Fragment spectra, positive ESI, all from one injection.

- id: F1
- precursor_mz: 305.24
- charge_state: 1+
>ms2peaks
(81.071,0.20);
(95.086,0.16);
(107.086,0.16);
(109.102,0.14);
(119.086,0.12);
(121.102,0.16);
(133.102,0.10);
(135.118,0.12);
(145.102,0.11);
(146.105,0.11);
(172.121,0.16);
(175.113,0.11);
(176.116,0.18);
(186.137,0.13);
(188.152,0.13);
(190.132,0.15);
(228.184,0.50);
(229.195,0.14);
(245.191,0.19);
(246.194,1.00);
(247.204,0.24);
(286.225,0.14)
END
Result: Small ions: 95.086 C7H11+, 81.071 C6H9+. No confident formula. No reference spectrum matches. It comes off at 5.0 min.

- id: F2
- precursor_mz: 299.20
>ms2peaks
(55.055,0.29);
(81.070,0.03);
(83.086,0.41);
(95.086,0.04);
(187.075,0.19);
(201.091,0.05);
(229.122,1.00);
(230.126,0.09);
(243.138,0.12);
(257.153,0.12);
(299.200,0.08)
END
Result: Small ions: 83.086 C6H11+, 55.055 C4H7+. No confident formula. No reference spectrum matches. It comes off at 5.1 min.

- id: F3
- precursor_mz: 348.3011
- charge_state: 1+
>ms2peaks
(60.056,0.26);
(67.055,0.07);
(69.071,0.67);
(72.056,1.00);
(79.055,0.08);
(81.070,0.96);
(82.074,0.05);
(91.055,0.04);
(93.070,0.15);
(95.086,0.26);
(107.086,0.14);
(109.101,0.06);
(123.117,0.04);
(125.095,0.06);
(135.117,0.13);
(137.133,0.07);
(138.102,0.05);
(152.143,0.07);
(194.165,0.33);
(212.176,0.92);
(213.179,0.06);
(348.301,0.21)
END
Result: Small ions: 152.143 C10H18N+, 137.133 C10H17+, 109.101 C8H13+, 107.086 C8H11+, 95.086 C7H11+, 93.070 C7H9+, 81.070 C6H9+, 79.055 C6H7+, 69.071 C5H9+, 67.055 C5H7+. No confident formula. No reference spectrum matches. It comes off at 5.1 min.

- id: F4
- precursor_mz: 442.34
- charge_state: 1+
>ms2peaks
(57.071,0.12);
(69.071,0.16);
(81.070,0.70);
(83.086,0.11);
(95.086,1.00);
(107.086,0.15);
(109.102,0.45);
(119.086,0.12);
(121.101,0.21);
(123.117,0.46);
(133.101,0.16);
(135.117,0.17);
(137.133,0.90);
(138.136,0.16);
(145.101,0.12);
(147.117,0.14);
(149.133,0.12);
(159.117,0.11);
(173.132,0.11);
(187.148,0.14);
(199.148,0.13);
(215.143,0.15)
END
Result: Ion formula C29H45O3+; adduct and structure open. The selected precursor is its M+1 isotope peak. (p = 0.97). It comes off at 5.2 min.

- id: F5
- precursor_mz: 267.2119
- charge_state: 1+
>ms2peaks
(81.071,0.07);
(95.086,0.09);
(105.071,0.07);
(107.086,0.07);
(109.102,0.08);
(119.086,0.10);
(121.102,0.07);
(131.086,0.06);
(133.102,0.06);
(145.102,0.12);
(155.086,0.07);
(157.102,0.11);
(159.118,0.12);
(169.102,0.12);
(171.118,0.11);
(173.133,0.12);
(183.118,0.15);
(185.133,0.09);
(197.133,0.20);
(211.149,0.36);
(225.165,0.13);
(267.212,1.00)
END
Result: Small ions: 173.133 C13H17+, 171.118 C13H15+, 169.102 C13H13+, 157.102 C12H13+, 155.086 C12H11+, 131.086 C10H11+, 119.086 C9H11+, 109.102 C8H13+, 107.086 C8H11+, 105.071 C8H9+, 95.086 C7H11+, 81.071 C6H9+. No confident formula. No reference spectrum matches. It comes off at 5.0 min.

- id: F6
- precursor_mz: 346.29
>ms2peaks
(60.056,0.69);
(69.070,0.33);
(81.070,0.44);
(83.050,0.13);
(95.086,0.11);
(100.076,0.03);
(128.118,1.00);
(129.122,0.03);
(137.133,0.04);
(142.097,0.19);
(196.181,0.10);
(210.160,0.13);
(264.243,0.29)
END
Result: Small ions: 142.097 C6H12N3O+, 95.086 C7H11+, 81.070 C6H9+, 69.070 C5H9+. No confident formula. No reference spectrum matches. It comes off at 5.1 min.

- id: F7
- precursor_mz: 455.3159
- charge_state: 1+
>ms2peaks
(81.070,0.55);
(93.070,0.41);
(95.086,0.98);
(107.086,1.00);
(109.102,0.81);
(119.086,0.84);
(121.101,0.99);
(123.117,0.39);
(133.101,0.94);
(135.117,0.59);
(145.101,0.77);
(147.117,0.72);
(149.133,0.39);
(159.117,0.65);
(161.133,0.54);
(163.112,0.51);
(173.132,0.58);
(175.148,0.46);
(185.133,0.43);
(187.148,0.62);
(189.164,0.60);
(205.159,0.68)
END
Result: Small ions: 173.132 C13H17+, 119.086 C9H11+, 109.102 C8H13+, 107.086 C8H11+, 95.086 C7H11+, 93.070 C7H9+, 81.070 C6H9+. No confident formula. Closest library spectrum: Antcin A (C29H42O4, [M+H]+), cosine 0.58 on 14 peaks; too weak to name it. It comes off at 5.0 min.

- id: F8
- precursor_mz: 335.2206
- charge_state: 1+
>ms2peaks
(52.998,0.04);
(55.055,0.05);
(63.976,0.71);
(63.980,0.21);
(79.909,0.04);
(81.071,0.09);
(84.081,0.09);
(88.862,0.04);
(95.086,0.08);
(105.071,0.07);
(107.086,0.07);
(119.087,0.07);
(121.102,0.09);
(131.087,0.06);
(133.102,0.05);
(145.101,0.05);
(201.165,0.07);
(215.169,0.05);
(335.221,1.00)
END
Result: Small ions: 131.087 C10H11+, 119.087 C9H11+, 107.086 C8H11+, 105.071 C8H9+, 95.086 C7H11+, 84.081 C5H10N+, 81.071 C6H9+, 55.055 C4H7+. No confident formula. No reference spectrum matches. It comes off at 5.0 min.

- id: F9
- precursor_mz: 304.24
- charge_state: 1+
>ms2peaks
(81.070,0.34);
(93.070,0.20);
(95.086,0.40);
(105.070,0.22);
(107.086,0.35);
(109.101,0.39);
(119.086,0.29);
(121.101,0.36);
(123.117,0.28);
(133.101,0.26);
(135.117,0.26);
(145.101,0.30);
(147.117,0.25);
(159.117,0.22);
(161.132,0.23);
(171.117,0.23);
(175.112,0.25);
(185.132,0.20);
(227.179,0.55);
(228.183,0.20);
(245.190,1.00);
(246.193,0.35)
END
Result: Small ions: 119.086 C9H11+, 109.101 C8H13+, 107.086 C8H11+, 105.070 C8H9+, 95.086 C7H11+, 93.070 C7H9+, 81.070 C6H9+. No confident formula. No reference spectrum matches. It comes off at 5.1 min.

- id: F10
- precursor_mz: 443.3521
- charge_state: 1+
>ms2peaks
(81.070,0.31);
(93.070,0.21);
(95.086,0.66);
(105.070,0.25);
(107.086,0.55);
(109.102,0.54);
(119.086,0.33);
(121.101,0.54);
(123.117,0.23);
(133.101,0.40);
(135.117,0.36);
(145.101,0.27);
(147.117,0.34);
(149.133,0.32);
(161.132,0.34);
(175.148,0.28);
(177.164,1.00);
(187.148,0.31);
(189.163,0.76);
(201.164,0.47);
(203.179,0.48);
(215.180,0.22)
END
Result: Small ions: 119.086 C9H11+, 109.102 C8H13+, 107.086 C8H11+, 105.070 C8H9+, 95.086 C7H11+, 93.070 C7H9+, 81.070 C6H9+. No confident formula. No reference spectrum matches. It comes off at 5.1 min.

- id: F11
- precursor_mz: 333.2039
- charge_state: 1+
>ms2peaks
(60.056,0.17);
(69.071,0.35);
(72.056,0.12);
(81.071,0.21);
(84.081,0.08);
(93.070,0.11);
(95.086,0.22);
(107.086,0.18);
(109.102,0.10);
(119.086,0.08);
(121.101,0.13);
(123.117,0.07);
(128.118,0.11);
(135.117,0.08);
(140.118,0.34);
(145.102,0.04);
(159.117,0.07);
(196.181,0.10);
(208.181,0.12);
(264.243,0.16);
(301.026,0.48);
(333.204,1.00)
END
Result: Small ions: 119.086 C9H11+, 109.102 C8H13+, 107.086 C8H11+, 95.086 C7H11+, 93.070 C7H9+, 84.081 C5H10N+, 81.071 C6H9+, 69.071 C5H9+. No confident formula. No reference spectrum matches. It comes off at 5.1 min.

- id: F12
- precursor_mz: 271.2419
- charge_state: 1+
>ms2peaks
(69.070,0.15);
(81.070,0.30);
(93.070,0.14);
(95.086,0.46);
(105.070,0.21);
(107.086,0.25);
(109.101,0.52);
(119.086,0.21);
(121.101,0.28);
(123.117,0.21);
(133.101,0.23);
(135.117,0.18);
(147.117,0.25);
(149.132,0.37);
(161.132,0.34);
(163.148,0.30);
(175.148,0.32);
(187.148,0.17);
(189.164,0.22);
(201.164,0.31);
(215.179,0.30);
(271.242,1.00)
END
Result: Small ions: 163.148 C12H19+, 119.086 C9H11+, 109.101 C8H13+, 107.086 C8H11+, 105.070 C8H9+, 95.086 C7H11+, 93.070 C7H9+, 81.070 C6H9+, 69.070 C5H9+. No confident formula. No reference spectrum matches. It comes off at 5.1 min.

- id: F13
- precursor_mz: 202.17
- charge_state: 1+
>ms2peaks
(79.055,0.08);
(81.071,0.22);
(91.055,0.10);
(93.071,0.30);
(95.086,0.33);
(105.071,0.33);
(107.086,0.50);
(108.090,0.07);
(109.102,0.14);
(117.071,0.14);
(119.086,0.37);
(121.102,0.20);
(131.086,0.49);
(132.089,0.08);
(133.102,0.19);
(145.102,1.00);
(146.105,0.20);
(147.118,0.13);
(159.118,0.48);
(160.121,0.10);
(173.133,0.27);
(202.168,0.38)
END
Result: No confident formula. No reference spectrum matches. It comes off at 5.0 min.

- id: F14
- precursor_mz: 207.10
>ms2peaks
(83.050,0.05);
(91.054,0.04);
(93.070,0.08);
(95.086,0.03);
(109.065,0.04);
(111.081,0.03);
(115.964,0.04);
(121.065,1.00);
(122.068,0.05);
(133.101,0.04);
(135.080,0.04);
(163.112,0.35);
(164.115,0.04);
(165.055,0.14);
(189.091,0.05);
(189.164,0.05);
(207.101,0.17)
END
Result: Small ions: 93.070 C7H9+. No confident formula. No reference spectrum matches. It comes off at 5.1 min.

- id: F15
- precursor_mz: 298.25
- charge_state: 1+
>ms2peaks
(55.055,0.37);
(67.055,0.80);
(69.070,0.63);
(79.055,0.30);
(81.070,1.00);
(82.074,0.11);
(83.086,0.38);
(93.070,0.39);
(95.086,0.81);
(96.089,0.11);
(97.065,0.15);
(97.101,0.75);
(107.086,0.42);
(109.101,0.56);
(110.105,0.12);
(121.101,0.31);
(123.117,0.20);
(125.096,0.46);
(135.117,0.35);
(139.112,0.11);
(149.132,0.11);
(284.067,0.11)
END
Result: Small ions: 109.101 C8H13+, 107.086 C8H11+, 97.101 C7H13+, 95.086 C7H11+, 93.070 C7H9+, 83.086 C6H11+, 81.070 C6H9+, 79.055 C6H7+, 69.070 C5H9+, 67.055 C5H7+, 55.055 C4H7+. No confident formula. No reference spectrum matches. It comes off at 5.0 min.

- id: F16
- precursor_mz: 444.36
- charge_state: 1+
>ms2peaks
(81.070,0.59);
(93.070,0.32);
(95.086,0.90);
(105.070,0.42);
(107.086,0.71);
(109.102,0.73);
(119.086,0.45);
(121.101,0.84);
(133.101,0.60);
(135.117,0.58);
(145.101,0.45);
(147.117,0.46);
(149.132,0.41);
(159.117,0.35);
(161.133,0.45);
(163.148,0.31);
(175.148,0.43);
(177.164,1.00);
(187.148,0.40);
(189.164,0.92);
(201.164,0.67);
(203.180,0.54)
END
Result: Small ions: 163.148 C12H19+, 119.086 C9H11+, 109.102 C8H13+, 107.086 C8H11+, 105.070 C8H9+, 95.086 C7H11+, 93.070 C7H9+, 81.070 C6H9+. No confident formula. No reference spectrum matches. It comes off at 5.1 min.

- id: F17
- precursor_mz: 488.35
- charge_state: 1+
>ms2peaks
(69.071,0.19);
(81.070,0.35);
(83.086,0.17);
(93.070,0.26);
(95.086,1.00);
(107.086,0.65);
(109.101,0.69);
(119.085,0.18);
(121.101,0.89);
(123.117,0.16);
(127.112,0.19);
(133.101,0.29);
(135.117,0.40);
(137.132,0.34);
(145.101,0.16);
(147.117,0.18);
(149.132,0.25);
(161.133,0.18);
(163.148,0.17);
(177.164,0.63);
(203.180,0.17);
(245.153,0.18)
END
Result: Small ions: 163.148 C12H19+, 137.132 C10H17+, 119.085 C9H11+, 109.101 C8H13+, 107.086 C8H11+, 95.086 C7H11+, 93.070 C7H9+, 83.086 C6H11+, 81.070 C6H9+, 69.071 C5H9+. No confident formula. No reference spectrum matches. It comes off at 5.2 min.

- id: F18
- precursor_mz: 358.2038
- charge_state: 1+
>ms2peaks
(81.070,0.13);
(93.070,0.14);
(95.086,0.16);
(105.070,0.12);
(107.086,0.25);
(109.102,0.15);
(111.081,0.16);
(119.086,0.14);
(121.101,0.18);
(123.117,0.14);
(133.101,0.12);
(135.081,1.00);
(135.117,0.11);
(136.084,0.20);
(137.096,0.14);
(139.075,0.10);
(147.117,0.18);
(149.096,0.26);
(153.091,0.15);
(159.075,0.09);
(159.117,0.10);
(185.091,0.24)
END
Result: Small ions: 119.086 C9H11+, 109.102 C8H13+, 107.086 C8H11+, 105.070 C8H9+, 95.086 C7H11+, 93.070 C7H9+, 81.070 C6H9+. No confident formula. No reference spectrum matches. It comes off at 5.2 min.

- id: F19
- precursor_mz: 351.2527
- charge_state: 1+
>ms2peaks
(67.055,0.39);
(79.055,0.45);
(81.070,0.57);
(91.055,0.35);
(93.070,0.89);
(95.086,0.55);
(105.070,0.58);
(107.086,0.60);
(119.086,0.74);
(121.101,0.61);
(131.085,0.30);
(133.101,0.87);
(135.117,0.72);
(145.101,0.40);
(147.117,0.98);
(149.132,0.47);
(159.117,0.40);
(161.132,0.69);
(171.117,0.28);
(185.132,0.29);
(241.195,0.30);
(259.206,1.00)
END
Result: Small ions: 131.085 C10H11+, 119.086 C9H11+, 107.086 C8H11+, 105.070 C8H9+, 95.086 C7H11+, 93.070 C7H9+, 91.055 C7H7+, 81.070 C6H9+, 79.055 C6H7+, 67.055 C5H7+. No confident formula. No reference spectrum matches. It comes off at 5.0 min.

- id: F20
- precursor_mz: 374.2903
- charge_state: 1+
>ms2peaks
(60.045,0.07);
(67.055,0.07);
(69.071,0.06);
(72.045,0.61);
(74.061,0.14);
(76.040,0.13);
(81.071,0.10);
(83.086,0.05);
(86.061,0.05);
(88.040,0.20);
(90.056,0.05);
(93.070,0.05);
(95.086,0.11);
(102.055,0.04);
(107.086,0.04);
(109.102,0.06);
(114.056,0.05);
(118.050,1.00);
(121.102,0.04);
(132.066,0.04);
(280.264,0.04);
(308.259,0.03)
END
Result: Small ions: 118.050 C4H8NO3+, 114.056 C5H8NO2+, 109.102 C8H13+, 95.086 C7H11+, 88.040 C3H6NO2+, 83.086 C6H11+, 81.071 C6H9+, 76.040 C2H6NO2+, 74.061 C3H8NO+, 72.045 C3H6NO+, 69.071 C5H9+, 67.055 C5H7+, 60.045 C2H6NO+. No confident formula. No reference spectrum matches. It comes off at 5.1 min.

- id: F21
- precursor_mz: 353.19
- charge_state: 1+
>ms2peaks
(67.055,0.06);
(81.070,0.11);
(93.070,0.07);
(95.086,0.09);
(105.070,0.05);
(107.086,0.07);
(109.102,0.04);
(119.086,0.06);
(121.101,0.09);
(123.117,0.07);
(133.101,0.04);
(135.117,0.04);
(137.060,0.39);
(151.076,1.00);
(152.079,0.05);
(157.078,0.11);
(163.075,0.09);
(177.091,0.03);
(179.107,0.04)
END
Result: Small ions: 119.086 C9H11+, 107.086 C8H11+, 95.086 C7H11+, 93.070 C7H9+, 81.070 C6H9+, 67.055 C5H7+. No confident formula. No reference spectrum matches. It comes off at 5.1 min.

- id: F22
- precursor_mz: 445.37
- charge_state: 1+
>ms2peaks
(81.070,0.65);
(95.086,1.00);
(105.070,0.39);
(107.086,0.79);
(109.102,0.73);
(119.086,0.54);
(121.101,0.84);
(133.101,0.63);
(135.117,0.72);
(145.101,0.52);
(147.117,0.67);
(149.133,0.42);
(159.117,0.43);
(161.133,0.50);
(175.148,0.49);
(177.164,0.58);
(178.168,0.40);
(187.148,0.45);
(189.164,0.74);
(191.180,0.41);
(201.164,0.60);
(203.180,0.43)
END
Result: Small ions: 119.086 C9H11+, 109.102 C8H13+, 107.086 C8H11+, 105.070 C8H9+, 95.086 C7H11+, 81.070 C6H9+. No confident formula. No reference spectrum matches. It comes off at 5.1 min.

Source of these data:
Organism: Euphorbiaceae
Acquired on: Q-Exactive Plus
Preparation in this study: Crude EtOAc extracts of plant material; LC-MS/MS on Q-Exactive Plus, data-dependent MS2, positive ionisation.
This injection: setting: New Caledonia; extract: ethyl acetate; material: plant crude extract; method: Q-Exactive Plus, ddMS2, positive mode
Dataset: New Caledonian Euphorbiaceae part2
Repository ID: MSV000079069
